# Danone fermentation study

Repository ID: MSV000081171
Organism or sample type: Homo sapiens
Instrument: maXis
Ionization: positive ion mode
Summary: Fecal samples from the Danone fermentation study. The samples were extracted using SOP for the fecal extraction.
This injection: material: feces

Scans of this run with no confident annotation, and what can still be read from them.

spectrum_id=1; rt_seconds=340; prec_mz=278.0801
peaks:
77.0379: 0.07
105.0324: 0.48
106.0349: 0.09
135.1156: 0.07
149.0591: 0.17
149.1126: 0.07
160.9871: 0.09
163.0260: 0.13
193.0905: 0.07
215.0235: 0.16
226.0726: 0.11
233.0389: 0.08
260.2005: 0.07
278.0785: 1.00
By mass alone: 77.0379 C6H5+.

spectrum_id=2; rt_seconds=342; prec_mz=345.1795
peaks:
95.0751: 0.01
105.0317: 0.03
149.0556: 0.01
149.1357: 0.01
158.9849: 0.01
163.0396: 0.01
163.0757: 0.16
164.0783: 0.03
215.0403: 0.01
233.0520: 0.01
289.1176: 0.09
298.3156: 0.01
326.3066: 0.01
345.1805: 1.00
Composition C19H25N2O4+; not identified further. This scan alone may not settle the call. (p = 0.93).
Peak formulas, by exact mass: m/z 345.1805 C19H25N2O4+ precursor | m/z 289.1176 C15H17N2O4+ (C4H8 lost) | m/z 163.0757 C10H11O2+ | m/z 149.0556 C4H9N2O4+

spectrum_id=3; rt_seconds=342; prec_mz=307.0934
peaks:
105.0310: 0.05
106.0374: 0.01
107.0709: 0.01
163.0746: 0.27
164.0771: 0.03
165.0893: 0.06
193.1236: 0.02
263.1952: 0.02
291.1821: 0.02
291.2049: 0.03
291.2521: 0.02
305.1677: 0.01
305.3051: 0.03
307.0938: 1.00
Ion formula probably C17H16NaO4+. (p = 0.86).
Peak formulas, by exact mass: m/z 307.0938 C17H16NaO4+ precursor | m/z 163.0746 C10H11O2+ | m/z 105.0310 C5H6NaO+
Candidates for C17H16O4 [M+Na]+, with the chance of each: CC(COC(=O)c1ccccc1)OC(=O)c1ccccc1 0.25 | 3-benzoyloxypropyl benzoate, O=C(OCCCOC(=O)c1ccccc1)c1ccccc1 0.05 | something else 0.70

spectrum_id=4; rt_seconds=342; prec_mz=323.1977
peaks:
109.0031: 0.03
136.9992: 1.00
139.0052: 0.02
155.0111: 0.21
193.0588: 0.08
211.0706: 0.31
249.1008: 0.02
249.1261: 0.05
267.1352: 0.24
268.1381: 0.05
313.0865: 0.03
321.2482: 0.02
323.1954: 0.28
Ion formula probably C15H32O5P+. This scan alone may not settle the call. (p = 0.69).
Peak formulas, by exact mass: m/z 323.1954 C15H32O5P+ precursor | m/z 267.1352 C11H24O5P+ (C4H8 lost) | m/z 136.9992 C3H6O4P+
Candidates for C15H31O5P [M+H]+, with the chance of each: (1-dodecoxy-1-oxopropan-2-yl)phosphonic acid, CCCCCCCCCCCCOC(=O)C(C)P(=O)(O)O 0.16 | butyl 3-dibutoxyphosphorylpropanoate, CCCCOC(=O)CCP(=O)(OCCCC)OCCCC 0.04 | (3-dodecoxy-3-oxopropyl)phosphonic acid, CCCCCCCCCCCCOC(=O)CCP(=O)(O)O 0.03 | butyl 3-[bis[(2-methylpropan-2-yl)oxy]phosphoryl]propanoate, CCCCOC(=O)CCP(=O)(OC(C)(C)C)OC(C)(C)C 0.03 | something else 0.74

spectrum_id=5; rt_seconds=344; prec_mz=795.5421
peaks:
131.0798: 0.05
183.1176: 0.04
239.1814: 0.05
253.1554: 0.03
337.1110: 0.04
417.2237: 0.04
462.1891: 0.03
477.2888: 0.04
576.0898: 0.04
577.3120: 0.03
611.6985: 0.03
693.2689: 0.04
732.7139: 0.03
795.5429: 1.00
Ion formula probably C39H80NaO14+. This ion alone may not settle the call.

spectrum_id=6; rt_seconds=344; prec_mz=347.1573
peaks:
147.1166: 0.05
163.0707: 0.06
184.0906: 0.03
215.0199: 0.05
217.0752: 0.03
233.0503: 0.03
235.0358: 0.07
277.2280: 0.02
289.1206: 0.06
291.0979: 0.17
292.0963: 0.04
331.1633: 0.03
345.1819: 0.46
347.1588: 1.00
Ion formula probably C14H29NaO6P+. This scan alone may not settle the call.

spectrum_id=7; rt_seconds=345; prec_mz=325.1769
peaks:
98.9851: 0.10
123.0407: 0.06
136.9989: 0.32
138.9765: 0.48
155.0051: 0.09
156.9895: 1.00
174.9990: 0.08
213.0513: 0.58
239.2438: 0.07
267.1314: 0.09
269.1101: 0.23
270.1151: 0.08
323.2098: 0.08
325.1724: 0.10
Likely formula C14H29O6P ([M+H]+, ion C14H30O6P+). This scan alone may not settle the call. (p = 0.84).
Peak formulas, by exact mass: m/z 213.0513 C6H14O6P+ | m/z 156.9895 C2H6O6P+ | m/z 136.9989 C3H6O4P+

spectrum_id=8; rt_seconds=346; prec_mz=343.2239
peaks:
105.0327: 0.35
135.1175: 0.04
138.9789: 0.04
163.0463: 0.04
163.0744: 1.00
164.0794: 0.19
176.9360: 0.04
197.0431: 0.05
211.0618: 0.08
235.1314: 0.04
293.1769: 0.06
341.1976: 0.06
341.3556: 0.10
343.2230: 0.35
Likely Grindelic acid, CC1=CCC2C(C)(C)CCCC2(C)C12CCC(C)(CC(=O)O)O2 (C20H32O3, [M+Na]+). This scan alone may not settle the call. (p = 0.76).
Peak formulas, by exact mass: m/z 343.2230 C20H32NaO3+ precursor | m/z 235.1314 C14H19O3+ | m/z 163.0744 C10H11O2+ | m/z 105.0327 C7H5O+
Candidates for C20H32O3 [M+Na]+, with the chance of each: Grindelic acid, CC1=CCC2C(C)(C)CCCC2(C)C12CCC(C)(CC(=O)O)O2 0.76 | something else 0.24

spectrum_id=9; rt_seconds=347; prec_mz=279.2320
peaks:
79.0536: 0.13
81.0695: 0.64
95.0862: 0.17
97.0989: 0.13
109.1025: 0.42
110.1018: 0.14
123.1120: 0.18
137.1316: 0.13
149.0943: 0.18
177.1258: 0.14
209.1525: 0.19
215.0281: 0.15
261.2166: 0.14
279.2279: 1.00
By mass alone: 137.1316 C10H17+, 81.0695 C6H9+, 79.0536 C6H7+.

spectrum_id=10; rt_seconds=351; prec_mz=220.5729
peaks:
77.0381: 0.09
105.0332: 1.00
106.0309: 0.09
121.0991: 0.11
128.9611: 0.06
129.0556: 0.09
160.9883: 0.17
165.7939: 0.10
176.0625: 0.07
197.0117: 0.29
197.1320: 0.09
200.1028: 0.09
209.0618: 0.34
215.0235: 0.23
Unknown.

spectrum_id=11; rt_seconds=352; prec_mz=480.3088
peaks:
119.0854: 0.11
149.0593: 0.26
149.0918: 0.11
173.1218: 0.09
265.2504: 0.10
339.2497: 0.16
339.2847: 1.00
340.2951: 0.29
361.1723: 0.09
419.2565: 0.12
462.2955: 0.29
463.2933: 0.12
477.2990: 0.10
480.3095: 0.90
Composition C23H47NO7P+; not identified further.

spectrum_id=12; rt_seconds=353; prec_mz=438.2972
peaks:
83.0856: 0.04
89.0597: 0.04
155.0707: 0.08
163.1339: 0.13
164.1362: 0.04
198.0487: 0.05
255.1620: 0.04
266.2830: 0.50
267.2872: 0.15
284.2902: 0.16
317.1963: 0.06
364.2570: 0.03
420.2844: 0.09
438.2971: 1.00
Likely the lipid LPE O-16:1 (C21H44NO6P, [M+H]+). (p = 0.75).
Peak formulas, by exact mass: m/z 438.2971 C21H45NO6P+ precursor | m/z 420.2844 C21H43NO5P+ (H2O lost) | m/z 266.2830 C18H36N+ | m/z 155.0707 C8H11O3+ | m/z 83.0856 C6H11+

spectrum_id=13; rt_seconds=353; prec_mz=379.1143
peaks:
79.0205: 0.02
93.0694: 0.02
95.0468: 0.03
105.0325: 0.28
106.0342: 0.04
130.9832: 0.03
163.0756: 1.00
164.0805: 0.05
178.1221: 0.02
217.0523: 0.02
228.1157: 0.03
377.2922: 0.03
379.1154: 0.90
Likely formula C20H20O6 ([M+Na]+, ion C20H20NaO6+). Likely class: Benzene and substituted derivatives. (p = 0.78).
Peak formulas, by exact mass: m/z 379.1154 C20H20NaO6+ precursor | m/z 163.0756 C10H11O2+ | m/z 105.0325 C7H5O+
Candidates for C20H20O6 [M+Na]+, with the chance of each: CC(COC(=O)C(C)OC(=O)c1ccccc1)OC(=O)c1ccccc1 (in silico) 0.06 | CC(COC(=O)c1ccccc1)OC(=O)C(C)OC(=O)c1ccccc1 (in silico) 0.04 | something else 0.90

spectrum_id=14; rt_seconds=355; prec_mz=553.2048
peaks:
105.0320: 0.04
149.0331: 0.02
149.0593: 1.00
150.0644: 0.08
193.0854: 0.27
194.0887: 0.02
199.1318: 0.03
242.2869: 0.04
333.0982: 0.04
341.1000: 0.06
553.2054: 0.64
[M+Na]+ of C28H34O10; best candidate, uncertain: bis[2-(2-benzoyloxyethoxy)ethyl] hexanedioate, O=C(CCCCC(=O)OCCOCCOC(=O)c1ccccc1)OCCOCCOC(=O)c1ccccc1. (p = 0.53).
Peak formulas, by exact mass: m/z 553.2054 C28H34NaO10+ precursor | m/z 193.0854 C11H13O3+ | m/z 149.0593 C9H9O2+
Candidates for C28H34O10 [M+Na]+, with the chance of each: bis[2-(2-benzoyloxyethoxy)ethyl] hexanedioate, O=C(CCCCC(=O)OCCOCCOC(=O)c1ccccc1)OCCOCCOC(=O)c1ccccc1 0.53 | something else 0.47

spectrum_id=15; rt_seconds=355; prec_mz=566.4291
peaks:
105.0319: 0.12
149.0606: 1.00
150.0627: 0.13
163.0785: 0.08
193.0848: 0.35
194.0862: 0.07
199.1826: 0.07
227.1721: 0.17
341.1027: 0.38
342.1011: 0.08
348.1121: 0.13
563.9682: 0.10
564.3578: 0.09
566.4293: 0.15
Ion formula probably C30H56N5O5+. This scan alone may not settle the call.
